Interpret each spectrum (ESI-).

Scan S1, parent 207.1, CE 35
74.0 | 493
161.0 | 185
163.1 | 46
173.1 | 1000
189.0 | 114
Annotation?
Tentative composition C10H11N2OS-. Possibly formed in the source. RT 2086 s.

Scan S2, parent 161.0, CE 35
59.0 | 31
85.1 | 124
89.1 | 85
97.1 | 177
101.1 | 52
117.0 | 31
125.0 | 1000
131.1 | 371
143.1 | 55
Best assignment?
Tentative composition C6H3Cl2O-. Possibly formed in the source. RT 2085 s.

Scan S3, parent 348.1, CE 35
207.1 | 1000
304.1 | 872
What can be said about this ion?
Tentatively Ampicillin, CC1(C)SC2C(NC(=O)C(N)c3ccccc3)C(=O)N2C1C(=O)O or a related isomer (C16H19N3O4S, [M-H]-). This scan alone may not settle the call. Confidence 0.68. RT 2086 s.
Structure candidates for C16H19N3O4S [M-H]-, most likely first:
  0.68 Ampicillin, CC1(C)SC2C(NC(=O)C(N)c3ccccc3)C(=O)N2C1C(=O)O
  0.03 Penicillin T, CC1(C)SC2C(NC(=O)Cc3ccc(N)cc3)C(=O)N2C1C(=O)O
  0.29 other

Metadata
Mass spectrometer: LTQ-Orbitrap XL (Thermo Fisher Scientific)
Sample metadata: blank injection
Project: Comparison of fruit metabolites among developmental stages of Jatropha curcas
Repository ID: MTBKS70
